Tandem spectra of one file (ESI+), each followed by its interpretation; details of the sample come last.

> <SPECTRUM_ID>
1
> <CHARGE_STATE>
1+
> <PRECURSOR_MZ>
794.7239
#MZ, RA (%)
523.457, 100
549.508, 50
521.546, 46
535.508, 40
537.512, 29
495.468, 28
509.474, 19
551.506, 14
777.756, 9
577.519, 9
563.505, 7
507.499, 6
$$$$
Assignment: Tentative composition C49H96NO6+. Observed at 1632 s.

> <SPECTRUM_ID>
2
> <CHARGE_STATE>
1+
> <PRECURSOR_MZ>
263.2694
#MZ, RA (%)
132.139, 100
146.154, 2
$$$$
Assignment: Tentative composition C14H35N2O2+. Confidence 0.74. Observed at 1610 s.
Peak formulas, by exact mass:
  132.139 C7H18NO+

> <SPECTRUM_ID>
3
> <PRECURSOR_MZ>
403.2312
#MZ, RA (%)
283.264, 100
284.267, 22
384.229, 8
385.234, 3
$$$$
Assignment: Tentative formulas, best first: C24H35O3S+, score 0.10. Observed at 1584 s.

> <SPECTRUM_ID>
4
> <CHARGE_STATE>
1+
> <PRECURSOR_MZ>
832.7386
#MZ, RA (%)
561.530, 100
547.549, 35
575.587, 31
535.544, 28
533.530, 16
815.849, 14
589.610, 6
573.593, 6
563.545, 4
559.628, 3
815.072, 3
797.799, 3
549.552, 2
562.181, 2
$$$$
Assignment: Tentative composition C52H98NO6+. A better scan would help confirm this. Observed at 1629 s.

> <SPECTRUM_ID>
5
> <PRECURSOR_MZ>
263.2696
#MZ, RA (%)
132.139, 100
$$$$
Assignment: Tentative composition C14H35N2O2+. Confidence 0.74. Observed at 1600 s.
Peak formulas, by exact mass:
  132.139 C7H18NO+

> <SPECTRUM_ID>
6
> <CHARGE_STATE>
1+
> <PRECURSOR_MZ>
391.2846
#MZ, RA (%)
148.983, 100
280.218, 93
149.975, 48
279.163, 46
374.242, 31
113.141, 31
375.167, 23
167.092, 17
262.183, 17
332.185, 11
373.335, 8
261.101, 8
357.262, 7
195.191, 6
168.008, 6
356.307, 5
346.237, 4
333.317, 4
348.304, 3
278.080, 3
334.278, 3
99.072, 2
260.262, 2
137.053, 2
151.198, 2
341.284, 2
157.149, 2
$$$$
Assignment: Tentative composition C24H39O4+. Much of the strong signal is not assigned to this ion. Observed at 1622 s.

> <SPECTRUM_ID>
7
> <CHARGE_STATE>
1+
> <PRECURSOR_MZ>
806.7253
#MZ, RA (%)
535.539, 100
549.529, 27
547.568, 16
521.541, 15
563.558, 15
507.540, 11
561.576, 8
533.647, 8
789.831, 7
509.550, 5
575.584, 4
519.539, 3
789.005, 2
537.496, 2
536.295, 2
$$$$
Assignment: Composition C50H96NO6+; not identified further. A better scan would help confirm this. Much of the strong signal is not assigned to this ion. Observed at 1619 s.

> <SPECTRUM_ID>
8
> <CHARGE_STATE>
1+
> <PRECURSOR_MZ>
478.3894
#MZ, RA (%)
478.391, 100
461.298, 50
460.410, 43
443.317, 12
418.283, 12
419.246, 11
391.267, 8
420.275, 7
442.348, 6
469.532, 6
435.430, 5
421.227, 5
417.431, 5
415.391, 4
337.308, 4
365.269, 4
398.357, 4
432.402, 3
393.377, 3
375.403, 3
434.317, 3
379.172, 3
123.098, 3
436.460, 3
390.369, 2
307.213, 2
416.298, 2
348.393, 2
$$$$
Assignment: Tentative composition C29H52NO4+. A better scan would help confirm this. Observed at 1627 s.

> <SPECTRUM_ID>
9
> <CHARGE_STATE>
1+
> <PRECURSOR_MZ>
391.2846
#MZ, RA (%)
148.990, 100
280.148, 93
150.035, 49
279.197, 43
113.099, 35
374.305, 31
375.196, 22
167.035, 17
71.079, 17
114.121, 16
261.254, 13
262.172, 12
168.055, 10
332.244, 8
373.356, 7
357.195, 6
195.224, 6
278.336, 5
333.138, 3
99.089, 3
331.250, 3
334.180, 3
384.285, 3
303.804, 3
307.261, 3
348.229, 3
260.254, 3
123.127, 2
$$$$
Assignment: Tentative composition C24H39O4+. Much of the strong signal is not assigned to this ion. Observed at 1602 s.

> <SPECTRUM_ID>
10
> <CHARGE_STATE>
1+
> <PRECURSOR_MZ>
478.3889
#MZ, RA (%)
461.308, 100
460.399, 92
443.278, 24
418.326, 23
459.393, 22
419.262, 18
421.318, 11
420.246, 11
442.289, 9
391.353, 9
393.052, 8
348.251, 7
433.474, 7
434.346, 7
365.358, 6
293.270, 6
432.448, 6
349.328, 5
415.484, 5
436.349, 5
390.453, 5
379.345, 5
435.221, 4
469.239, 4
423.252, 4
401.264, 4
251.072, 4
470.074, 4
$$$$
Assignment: Tentative composition C29H52NO4+. A better scan would help confirm this. Observed at 1615 s.

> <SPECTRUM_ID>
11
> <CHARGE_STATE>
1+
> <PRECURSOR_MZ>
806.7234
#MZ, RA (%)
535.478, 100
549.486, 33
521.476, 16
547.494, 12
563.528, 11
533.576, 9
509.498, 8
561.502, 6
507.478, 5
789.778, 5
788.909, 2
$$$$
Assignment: Composition C50H96NO6+; not identified further. A better scan would help confirm this. Observed at 1628 s.

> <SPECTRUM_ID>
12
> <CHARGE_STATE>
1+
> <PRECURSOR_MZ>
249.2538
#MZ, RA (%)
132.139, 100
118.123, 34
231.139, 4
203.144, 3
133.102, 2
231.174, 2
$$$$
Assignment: Low-mass fragments fit 132.139 C7H18NO+, 118.123 C6H16NO+. Observed at 1595 s.

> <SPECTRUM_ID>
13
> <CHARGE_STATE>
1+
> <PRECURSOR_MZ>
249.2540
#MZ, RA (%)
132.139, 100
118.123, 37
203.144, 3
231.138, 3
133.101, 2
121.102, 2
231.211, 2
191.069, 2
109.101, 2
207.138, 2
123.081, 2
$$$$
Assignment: Low-mass fragments fit 132.139 C7H18NO+, 118.123 C6H16NO+. Observed at 1607 s.

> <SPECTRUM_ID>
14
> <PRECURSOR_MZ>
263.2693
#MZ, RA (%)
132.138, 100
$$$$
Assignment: Tentative composition C14H35N2O2+. Confidence 0.74. Observed at 1620 s.
Peak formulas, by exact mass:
  132.138 C7H18NO+

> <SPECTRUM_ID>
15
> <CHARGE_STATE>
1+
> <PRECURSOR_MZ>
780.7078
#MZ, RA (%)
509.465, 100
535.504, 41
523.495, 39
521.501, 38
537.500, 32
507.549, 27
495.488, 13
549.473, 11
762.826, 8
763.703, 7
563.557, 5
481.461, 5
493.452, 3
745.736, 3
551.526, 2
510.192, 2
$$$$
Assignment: Tentative composition C48H94NO6+. Observed at 1624 s.

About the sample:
Instrument: LTQ Velos ETD
Method: LC-MS/MS lipidomics positive mode
Run type: blank
Data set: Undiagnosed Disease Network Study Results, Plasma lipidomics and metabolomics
